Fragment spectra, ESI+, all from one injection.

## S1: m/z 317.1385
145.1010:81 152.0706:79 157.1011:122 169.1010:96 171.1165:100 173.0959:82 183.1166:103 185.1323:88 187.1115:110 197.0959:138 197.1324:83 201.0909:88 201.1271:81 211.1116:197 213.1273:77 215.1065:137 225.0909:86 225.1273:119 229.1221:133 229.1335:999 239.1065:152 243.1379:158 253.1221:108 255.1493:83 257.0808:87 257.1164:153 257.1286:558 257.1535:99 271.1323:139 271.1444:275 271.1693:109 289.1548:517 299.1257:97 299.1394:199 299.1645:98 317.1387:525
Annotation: Assigned ions: 257.1164 C16H17O3+, 243.1379 C16H19O2+, 211.1116 C15H15O+. Tentative composition C18H21O5+. It comes off at 5.7 min.

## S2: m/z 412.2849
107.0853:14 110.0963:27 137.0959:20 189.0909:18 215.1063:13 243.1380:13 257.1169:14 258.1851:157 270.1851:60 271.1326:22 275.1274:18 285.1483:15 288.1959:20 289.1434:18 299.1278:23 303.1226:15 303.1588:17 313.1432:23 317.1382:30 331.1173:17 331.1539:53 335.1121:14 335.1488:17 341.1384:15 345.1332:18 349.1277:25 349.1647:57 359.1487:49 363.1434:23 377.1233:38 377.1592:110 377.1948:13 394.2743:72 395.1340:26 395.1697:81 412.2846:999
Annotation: Main product ions: 394.2743 C26H36NO2+, 258.1851 C17H24NO+. Ion formula C26H38NO3+; adduct and structure open. It comes off at 5.8 min.

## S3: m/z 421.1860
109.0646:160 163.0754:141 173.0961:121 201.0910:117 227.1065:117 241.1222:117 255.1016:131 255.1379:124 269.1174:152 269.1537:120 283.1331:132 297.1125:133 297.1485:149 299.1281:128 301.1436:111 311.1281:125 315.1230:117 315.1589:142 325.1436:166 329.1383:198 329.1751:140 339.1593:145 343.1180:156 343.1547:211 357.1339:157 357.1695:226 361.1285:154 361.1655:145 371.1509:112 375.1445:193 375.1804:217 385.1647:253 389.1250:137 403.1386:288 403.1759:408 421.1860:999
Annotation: Assigned ions: 385.1647 C22H25O6+, 375.1804 C21H27O6+, 357.1695 C21H25O5+, 329.1383 C19H21O5+. C22H29O8+; most likely C22H28O8 as [M+H]+. No structure assigned. It comes off at 5.7 min.

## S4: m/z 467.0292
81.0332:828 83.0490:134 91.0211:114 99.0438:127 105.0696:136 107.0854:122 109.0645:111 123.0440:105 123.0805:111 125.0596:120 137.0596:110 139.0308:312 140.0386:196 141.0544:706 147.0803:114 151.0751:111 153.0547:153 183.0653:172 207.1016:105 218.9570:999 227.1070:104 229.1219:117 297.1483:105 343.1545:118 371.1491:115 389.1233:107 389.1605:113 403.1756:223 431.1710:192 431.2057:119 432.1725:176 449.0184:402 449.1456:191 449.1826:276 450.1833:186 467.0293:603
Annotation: Mass differences fit H2O to 449.0184. Small ions: 153.0547 C8H9O3+, 141.0544 C7H9O3+, 125.0596 C7H9O2+, 107.0854 C8H11+, 105.0696 C8H9+, 99.0438 C5H7O2+, 83.0490 C5H7O+, 81.0332 C5H5O+. It comes off at 5.6 min.

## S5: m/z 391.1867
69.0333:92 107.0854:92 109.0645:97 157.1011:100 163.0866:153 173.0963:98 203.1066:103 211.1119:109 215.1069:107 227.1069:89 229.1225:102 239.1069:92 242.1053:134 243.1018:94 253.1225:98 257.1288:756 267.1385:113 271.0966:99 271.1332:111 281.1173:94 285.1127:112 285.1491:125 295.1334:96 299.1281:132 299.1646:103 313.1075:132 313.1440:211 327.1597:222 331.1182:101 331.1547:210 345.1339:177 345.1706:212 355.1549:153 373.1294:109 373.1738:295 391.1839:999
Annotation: Likely metal adduct ion. It comes off at 5.9 min.

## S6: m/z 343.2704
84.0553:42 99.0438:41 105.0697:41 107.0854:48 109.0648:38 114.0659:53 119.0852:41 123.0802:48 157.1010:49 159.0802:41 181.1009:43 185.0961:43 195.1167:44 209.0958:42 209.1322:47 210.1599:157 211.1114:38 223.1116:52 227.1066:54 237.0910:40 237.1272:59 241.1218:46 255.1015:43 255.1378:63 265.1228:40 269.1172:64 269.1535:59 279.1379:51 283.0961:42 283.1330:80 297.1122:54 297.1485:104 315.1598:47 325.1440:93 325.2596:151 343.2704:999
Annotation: Mass differences fit H2O to 325.2596. Small ions: 123.0802 C8H11O+, 119.0852 C9H11+, 114.0659 C4H8N3O+, 109.0648 C7H9O+, 107.0854 C8H11+, 105.0697 C8H9+, 99.0438 C5H7O2+, 84.0553 C3H6N3+. It comes off at 5.5 min.

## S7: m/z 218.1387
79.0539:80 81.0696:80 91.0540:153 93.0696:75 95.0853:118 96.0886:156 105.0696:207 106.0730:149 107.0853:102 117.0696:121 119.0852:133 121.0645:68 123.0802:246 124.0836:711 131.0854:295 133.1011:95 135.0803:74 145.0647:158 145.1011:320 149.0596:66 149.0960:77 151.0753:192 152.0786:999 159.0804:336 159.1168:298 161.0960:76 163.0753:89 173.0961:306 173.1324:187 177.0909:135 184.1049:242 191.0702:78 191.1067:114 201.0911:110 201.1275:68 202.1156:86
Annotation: Peaks explained: 123.0802 C8H11O+, 105.0696 C8H9+. C10H20NO4+; most likely C10H16O4 as [M+NH4]+. No structure assigned. Much of the strong signal is not assigned to this ion. It comes off at 5.7 min.

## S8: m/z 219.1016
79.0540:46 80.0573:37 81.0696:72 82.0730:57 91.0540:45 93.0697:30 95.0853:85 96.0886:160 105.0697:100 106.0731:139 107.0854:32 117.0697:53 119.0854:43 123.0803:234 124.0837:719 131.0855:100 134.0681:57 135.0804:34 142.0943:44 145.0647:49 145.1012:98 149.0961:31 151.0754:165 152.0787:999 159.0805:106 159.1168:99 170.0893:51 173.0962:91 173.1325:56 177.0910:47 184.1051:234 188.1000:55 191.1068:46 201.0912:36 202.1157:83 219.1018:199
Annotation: Peaks explained: 151.0754 C9H11O2+, 123.0803 C8H11O+. Tentative composition C13H15O3+. Much of the strong signal is not assigned to this ion. It comes off at 5.7 min.

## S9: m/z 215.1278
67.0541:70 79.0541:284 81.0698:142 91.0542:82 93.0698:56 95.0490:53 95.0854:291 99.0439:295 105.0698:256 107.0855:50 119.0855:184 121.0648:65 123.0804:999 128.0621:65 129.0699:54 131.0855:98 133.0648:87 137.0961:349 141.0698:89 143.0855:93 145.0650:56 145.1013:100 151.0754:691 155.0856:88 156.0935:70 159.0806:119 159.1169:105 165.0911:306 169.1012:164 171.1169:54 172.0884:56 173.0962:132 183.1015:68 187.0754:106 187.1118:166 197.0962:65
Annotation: Fragments: 151.0754 C9H11O2+, 137.0961 C9H13O+, 123.0804 C8H11O+. C11H19O4+; most likely C11H18O4 as [M+H]+. No structure assigned. It comes off at 5.5 min.

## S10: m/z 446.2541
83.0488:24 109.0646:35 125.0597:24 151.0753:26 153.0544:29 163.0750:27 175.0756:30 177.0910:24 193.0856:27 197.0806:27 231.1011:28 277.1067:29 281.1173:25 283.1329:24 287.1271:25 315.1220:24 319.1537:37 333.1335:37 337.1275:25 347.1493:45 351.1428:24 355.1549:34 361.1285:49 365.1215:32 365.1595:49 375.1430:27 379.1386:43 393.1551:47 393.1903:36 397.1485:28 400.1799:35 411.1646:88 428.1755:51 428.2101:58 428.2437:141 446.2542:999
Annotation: Mass differences fit H2O to 428.2437. Small ions: 153.0544 C8H9O3+, 151.0753 C9H11O2+, 125.0597 C7H9O2+, 109.0646 C7H9O+, 83.0488 C5H7O+. It comes off at 5.6 min.

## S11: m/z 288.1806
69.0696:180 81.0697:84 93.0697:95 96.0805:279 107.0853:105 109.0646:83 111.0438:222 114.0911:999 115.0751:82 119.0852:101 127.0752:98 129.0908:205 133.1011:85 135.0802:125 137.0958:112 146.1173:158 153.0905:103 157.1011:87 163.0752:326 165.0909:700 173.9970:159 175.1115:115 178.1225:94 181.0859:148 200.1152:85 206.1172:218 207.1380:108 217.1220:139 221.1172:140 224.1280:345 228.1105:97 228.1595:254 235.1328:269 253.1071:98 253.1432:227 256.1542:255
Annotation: Peaks explained: 224.1280 C12H18NO3+, 114.0911 C6H12NO+, 96.0805 C6H10N+. C14H26NO5+; most likely C14H25NO5 as [M+H]+. No structure assigned. It comes off at 5.9 min.

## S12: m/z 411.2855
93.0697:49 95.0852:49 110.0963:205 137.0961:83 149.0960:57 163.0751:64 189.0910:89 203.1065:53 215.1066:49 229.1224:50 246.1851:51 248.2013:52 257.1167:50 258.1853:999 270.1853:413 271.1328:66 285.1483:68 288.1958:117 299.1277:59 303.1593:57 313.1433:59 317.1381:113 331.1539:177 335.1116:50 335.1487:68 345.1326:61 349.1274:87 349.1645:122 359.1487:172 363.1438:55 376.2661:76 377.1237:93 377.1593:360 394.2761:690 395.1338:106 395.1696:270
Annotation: Small ions: 149.0960 C10H13O+, 137.0961 C9H13O+, 110.0963 C7H12N+. It comes off at 5.8 min.

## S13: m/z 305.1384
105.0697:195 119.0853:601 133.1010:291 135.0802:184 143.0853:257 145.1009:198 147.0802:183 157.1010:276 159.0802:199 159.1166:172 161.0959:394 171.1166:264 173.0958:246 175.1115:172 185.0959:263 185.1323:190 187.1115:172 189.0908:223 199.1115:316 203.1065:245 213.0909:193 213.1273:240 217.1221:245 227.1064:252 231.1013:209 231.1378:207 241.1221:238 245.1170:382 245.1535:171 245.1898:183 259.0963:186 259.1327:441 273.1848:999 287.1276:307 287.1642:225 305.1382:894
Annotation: Main product ions: 259.1327 C16H19O3+, 119.0853 C9H11+. Ion formula C17H21O5+; adduct and structure open. It comes off at 5.7 min.

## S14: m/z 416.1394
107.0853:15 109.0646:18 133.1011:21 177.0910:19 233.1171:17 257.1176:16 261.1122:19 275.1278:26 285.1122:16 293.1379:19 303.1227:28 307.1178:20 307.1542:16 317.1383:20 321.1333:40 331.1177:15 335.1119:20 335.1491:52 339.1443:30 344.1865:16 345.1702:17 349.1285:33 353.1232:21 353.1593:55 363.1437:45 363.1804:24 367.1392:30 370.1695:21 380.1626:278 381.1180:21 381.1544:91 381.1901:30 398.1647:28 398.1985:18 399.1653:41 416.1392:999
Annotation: Mass differences fit HCl to 380.1626. Small ions: 133.1011 C10H13+, 109.0646 C7H9O+, 107.0853 C8H11+. It comes off at 5.8 min.

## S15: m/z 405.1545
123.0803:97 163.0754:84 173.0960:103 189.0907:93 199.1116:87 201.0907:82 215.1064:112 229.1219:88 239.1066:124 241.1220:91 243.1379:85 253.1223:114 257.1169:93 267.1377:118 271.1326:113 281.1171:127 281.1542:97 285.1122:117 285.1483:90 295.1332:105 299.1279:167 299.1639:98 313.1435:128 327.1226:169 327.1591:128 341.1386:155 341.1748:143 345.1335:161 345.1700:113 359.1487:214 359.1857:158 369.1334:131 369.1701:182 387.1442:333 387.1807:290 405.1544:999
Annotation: Ion formula C21H25O8+; adduct and structure open. A better scan would help confirm this. It comes off at 5.7 min.

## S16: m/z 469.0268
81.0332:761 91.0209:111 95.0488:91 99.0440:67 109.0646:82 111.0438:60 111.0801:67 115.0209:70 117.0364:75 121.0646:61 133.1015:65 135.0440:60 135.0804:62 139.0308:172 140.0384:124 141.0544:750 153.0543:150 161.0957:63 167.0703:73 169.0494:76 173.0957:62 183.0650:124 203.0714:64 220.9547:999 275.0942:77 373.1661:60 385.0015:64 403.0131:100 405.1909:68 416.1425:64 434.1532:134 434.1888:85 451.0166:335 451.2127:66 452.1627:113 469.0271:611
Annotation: Small ions: 169.0494 C8H9O4+, 167.0703 C9H11O3+, 153.0543 C8H9O3+, 141.0544 C7H9O3+, 109.0646 C7H9O+, 99.0440 C5H7O2+, 95.0488 C6H7O+, 81.0332 C5H5O+. It comes off at 5.6 min.

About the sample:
Acquired on: Orbitrap Fusion Lumos
Sample: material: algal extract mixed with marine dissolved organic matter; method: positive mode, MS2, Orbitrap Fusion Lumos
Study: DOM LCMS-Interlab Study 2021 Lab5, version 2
